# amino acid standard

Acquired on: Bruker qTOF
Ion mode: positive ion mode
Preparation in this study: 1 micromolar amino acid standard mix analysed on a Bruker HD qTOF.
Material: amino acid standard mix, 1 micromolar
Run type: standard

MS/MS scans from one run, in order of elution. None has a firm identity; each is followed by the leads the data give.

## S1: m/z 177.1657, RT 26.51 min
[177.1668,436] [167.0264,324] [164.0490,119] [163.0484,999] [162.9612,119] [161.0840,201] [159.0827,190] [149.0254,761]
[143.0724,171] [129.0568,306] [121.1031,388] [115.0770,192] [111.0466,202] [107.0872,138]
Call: Best ion formula, uncertain: C13H21+. The call may need more than this one scan. Much of the strong signal is not assigned to this ion.

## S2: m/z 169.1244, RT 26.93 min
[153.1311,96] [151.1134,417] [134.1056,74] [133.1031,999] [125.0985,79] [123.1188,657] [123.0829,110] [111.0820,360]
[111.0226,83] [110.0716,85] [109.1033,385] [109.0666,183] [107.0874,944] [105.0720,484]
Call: C10H17O2+; most likely C10H16O2 as [M+H]+. No structure assigned.

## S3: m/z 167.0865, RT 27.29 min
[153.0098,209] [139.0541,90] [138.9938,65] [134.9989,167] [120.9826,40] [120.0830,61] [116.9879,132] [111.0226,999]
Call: Probably not a sample metabolite as such: calcium adduct ion, CaC7H15N2+.

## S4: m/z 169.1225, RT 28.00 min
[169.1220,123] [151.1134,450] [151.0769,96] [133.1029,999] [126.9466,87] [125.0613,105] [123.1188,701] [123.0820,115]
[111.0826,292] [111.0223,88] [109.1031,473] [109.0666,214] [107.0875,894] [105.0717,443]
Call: C10H17O2+; most likely C10H16O2 as [M+H]+. No structure assigned.

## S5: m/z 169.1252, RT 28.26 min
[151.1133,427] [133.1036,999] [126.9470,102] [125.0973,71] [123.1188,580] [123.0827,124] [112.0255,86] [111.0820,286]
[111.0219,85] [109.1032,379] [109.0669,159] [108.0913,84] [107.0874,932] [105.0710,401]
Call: C10H17O2+; most likely C10H16O2 as [M+H]+. No structure assigned.

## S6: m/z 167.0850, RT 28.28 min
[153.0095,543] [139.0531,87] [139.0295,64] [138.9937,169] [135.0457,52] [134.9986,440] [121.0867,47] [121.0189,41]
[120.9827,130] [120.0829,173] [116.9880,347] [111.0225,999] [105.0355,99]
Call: Probably not a sample metabolite as such: calcium adduct ion, CaC7H15N2+.

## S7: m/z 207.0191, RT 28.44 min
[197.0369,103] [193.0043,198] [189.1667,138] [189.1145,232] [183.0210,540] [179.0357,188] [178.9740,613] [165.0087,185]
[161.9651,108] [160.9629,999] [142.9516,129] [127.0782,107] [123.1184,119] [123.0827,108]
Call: Likely metal adduct ion.

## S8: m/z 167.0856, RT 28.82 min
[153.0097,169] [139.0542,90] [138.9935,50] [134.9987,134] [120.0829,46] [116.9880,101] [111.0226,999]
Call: Probably not a sample metabolite as such: calcium adduct ion, CaC7H15N2+.

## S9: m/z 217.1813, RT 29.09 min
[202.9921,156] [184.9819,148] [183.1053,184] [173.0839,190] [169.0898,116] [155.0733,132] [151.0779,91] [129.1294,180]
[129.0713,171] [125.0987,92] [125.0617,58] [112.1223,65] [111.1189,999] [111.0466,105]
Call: Best ion formula, uncertain: C12H25O3+. The call may need more than this one scan. Much of the strong signal is not assigned to this ion.

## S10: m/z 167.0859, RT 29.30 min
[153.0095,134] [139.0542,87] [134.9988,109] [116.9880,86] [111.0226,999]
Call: Probably not a sample metabolite as such: calcium adduct ion, CaC7H15N2+.

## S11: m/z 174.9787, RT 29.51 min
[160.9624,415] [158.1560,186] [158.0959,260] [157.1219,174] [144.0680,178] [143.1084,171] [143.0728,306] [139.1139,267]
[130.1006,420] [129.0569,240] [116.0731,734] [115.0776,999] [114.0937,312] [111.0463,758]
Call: Likely inorganic or metal-containing ion. A better scan would help confirm this.

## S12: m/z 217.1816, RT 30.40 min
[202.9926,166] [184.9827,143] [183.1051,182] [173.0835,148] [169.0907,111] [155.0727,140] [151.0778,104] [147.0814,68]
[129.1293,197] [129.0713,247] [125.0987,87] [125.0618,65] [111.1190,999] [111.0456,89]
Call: Best ion formula, uncertain: C12H25O3+. The call may need more than this one scan. Much of the strong signal is not assigned to this ion.

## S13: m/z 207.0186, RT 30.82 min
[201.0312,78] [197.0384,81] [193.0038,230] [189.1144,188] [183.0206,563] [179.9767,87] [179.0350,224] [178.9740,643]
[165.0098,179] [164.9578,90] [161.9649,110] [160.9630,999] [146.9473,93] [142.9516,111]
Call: Likely metal adduct ion.

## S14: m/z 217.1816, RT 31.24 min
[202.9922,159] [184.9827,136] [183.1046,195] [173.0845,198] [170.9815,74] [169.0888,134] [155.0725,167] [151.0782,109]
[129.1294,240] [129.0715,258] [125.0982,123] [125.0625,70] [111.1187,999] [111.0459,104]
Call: Best ion formula, uncertain: C12H25O3+. The call may need more than this one scan. Much of the strong signal is not assigned to this ion.

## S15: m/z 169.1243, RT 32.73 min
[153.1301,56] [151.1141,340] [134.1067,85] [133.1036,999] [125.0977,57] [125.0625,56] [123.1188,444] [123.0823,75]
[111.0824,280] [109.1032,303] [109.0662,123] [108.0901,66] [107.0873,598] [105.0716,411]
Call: C10H17O2+; most likely C10H16O2 as [M+H]+. No structure assigned.

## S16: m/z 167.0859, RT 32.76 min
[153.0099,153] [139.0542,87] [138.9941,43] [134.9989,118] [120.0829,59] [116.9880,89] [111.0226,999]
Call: Probably not a sample metabolite as such: calcium adduct ion, CaC7H15N2+.

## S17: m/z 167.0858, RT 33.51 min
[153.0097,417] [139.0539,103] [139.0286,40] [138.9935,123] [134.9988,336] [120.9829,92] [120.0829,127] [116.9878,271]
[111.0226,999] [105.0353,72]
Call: Probably not a sample metabolite as such: calcium adduct ion, CaC7H15N2+.

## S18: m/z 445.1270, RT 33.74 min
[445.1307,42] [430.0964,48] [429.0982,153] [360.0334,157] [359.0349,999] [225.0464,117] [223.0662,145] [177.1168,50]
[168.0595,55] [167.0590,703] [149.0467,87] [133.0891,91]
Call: Likely siloxane background ion.

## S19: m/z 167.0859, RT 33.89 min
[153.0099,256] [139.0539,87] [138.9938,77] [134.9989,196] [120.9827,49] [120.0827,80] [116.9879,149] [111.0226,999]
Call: Probably not a sample metabolite as such: calcium adduct ion, CaC7H15N2+.

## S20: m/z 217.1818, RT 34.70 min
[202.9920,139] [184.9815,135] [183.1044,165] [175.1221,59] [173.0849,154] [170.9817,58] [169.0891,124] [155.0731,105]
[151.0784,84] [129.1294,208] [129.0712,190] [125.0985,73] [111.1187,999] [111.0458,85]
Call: Best ion formula, uncertain: C12H25O3+. The call may need more than this one scan. Much of the strong signal is not assigned to this ion.

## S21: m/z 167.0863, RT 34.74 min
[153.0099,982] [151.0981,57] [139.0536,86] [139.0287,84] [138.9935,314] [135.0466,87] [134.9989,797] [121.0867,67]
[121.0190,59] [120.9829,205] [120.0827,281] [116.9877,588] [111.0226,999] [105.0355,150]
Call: Probably not a sample metabolite as such: calcium adduct ion, CaC7H15N2+.

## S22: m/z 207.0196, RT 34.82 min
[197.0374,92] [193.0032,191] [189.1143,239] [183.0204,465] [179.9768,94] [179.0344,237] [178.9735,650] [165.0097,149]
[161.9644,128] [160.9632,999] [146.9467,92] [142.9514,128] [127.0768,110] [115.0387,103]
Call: Likely metal adduct ion.

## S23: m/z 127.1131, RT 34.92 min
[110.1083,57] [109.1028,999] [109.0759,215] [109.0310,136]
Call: C8H15O+; most likely C8H14O as [M+H]+. No structure assigned.

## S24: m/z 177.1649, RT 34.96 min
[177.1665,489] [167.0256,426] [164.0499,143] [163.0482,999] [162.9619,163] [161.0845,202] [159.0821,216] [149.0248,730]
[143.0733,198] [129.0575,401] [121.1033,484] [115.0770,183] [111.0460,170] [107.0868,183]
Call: Best ion formula, uncertain: C13H21+. The call may need more than this one scan. Much of the strong signal is not assigned to this ion.

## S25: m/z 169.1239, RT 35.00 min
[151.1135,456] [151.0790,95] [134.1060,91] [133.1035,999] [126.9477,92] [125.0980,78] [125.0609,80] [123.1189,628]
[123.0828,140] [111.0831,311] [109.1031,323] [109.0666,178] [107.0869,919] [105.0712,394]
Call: C10H17O2+; most likely C10H16O2 as [M+H]+. No structure assigned.

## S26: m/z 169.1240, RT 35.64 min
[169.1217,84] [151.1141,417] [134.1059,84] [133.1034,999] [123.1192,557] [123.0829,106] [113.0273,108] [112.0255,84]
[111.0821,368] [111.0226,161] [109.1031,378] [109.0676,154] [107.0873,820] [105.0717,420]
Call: C10H17O2+; most likely C10H16O2 as [M+H]+. No structure assigned. Much of the strong signal is not assigned to this ion.

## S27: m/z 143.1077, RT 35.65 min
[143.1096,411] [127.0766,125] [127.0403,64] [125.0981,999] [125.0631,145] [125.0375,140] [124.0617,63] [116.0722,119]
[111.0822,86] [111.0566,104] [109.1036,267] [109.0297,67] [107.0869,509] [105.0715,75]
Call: Best ion formula, uncertain: C8H15O2+.

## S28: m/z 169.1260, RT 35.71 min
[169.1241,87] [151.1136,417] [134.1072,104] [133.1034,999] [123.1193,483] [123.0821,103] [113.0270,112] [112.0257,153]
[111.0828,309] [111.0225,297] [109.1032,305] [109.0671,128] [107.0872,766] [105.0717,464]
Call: C10H17O2+; most likely C10H16O2 as [M+H]+. No structure assigned. Much of the strong signal is not assigned to this ion.

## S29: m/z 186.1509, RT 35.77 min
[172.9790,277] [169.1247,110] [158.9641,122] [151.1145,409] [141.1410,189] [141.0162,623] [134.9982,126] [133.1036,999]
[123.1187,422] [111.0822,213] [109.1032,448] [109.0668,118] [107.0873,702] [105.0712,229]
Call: Best ion formula, uncertain: C10H20NO2+. This ion alone may not settle the call. Much of the strong signal is not assigned to this ion.
